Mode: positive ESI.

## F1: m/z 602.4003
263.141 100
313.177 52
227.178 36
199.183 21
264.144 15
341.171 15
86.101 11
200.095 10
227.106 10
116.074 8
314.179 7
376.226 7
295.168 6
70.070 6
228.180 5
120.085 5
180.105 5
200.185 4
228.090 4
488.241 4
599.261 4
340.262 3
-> Best ion formula, uncertain: C32H52N5O6+. This scan alone may not settle the call. Estimated probability 0.73. Retention time: 4.7 min.
Peak assignments: m/z 199.183 C11H23N2O+; m/z 227.178 C12H23N2O2+; m/z 263.141 C14H19N2O3+; m/z 295.168 C15H23N2O4+; m/z 313.177 C15H25N2O5+; m/z 341.171 C16H25N2O6+; m/z 376.226 C20H30N3O4+

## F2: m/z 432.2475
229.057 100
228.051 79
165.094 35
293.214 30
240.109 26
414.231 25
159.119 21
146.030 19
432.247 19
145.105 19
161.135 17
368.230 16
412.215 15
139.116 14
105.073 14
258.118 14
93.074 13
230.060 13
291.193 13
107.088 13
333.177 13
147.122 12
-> Neutral losses: CH2O2 + H2O to 368.230. Retention time: 4.7 min.

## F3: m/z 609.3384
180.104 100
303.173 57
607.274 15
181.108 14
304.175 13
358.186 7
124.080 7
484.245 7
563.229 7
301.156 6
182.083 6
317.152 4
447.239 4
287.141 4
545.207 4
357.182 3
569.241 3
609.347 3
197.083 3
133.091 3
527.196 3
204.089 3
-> Likely formula C33H44N4O7 ([M+H]+, ion C33H45N4O7+). Class: Tetrapyrroles and derivatives. Estimated probability 0.83. Retention time: 4.8 min.
Peak assignments: m/z 180.104 C10H14NO2+; m/z 182.083 C9H12NO3+; m/z 301.156 C17H21N2O3+; m/z 303.173 C17H23N2O3+; m/z 317.152 C17H21N2O4+; m/z 358.186 C17H28NO7+; m/z 484.245 C26H34N3O6+
Ranked candidates for C33H44N4O7 [M+H]+: CCC1=C(C)C(Cc2[nH]c(Cc3[nH]c(CC4NC(=O)C(C)=C4CCO)c(C)c3CCC(=O)O)c(CCC(=O)O)c2C)NC1=O: 30%; CC=C1C(=O)NC(Cc2[nH]c(Cc3[nH]c(=CC4NC(=O)C(C)C4CC)c(=CO)c3CCC(=O)O)c(CCC(=O)O)c2C)C1C: 4%; CCC1C(=O)NC(Cc2[nH]c(Cc3[nH]c(C=C4NC(=O)C(C)C4CC)c(C)c3CCC(=O)O)c(CCC(=O)O)c2C)C1=CO: 4%; not listed: 62%

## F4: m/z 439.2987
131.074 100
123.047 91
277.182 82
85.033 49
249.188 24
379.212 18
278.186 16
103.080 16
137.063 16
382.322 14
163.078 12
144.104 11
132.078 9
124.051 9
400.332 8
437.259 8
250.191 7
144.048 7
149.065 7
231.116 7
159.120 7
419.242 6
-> Unknown. Retention time: 4.9 min.

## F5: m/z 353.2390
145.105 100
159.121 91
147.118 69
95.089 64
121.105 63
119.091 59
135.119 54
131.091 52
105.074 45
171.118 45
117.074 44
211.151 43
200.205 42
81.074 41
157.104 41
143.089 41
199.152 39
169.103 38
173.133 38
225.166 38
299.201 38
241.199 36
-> Ranked ion formulas (unconfirmed): C18H33N4OS+ (76% of fragment height). If right, neutral C18H32N4OS, [M+H]+. Under C18H33N4OS+: main product ions: 241.199 C15H29S+, 199.152 C12H23S+, 173.133 C13H17+, 171.118 C13H15+, 169.103 C13H13+, 159.121 C9H19S+, 157.104 C9H17S+, 147.118 C11H15+, 145.105 C8H17S+, 143.089 C8H15S+, 135.119 C10H15+, 131.091 C7H15S+, 119.091 C6H15S+, 117.074 C6H13S+, 105.074 C5H13S+. Retention time: 5.0 min.

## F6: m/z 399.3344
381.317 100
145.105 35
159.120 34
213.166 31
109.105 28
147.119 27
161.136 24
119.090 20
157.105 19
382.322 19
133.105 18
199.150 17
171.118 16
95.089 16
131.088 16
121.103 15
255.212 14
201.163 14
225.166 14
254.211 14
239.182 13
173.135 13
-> No confident match or formula. Retention time: 5.0 min.

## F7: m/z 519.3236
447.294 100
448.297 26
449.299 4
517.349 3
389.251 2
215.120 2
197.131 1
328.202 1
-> Ranked ion formulas (unconfirmed): C32H43N2O4+ (88% of fragment height). Retention time: 5.2 min.

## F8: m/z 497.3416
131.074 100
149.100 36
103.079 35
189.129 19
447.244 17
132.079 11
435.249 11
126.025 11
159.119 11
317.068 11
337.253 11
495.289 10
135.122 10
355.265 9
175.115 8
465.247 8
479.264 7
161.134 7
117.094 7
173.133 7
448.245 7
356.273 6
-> Best ion formula, uncertain: C27H49N2O4S+. Another ion of the same compound would help confirm this. Estimated probability 0.50. Retention time: 5.3 min.
Peak assignments: m/z 149.100 C7H17OS+; m/z 161.134 C12H17+; m/z 173.133 C13H17+; m/z 175.115 C9H19OS+; m/z 189.129 C13H17O+; m/z 355.265 C24H35O2+

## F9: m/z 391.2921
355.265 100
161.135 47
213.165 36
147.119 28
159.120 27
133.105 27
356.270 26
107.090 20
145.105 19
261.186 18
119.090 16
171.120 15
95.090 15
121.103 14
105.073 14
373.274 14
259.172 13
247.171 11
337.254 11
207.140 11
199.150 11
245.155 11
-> Not annotated. Retention time: 5.6 min.

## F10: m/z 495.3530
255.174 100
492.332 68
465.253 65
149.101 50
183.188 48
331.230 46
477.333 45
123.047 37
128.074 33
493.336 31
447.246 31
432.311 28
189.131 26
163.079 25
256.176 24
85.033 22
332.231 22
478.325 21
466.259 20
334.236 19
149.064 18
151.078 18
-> Best ion formula, uncertain: C28H48NO6+. The selected precursor is its M+1 isotope peak. Retention time: 5.6 min.

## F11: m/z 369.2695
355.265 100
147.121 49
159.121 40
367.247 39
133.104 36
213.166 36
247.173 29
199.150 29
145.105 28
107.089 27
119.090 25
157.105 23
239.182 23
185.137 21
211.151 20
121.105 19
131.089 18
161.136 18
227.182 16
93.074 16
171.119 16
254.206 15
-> Ranked ion formulas (unconfirmed): C19H37N4OS+ (82% of fragment height). Retention time: 5.6 min.

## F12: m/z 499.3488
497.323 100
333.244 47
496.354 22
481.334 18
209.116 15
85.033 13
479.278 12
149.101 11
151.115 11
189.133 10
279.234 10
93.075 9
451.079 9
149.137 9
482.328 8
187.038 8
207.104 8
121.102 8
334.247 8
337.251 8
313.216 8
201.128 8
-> No annotation. Retention time: 5.7 min.

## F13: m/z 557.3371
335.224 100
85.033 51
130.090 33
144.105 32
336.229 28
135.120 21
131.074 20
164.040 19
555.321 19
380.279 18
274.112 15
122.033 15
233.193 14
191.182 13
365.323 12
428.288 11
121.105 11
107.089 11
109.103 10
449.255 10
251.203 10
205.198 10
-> Unassigned. Retention time: 5.7 min.

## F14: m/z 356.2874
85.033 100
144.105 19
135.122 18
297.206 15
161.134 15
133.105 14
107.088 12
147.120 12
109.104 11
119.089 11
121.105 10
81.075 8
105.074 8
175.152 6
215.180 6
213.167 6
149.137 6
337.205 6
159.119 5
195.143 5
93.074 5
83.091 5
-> Not annotated. Retention time: 5.8 min.

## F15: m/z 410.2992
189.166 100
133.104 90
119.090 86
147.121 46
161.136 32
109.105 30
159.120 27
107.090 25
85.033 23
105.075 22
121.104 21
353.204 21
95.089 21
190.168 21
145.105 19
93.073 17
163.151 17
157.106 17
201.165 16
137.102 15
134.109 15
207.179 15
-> Unknown. Retention time: 5.8 min.

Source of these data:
Organism: Mus musculus
Instrument: impact
Study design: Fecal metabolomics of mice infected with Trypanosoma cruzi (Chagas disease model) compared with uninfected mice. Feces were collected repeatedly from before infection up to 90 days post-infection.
Sample metadata: health: healthy; time: day 7 post-infection; infection phase: post; extract: 50% methanol; treatment: uninfected control; material: feces; latitude and longitude as deposited: 32.84 N, 117.26 W; method: LC-MS C18 positive ESI, maXis Impact
MassIVE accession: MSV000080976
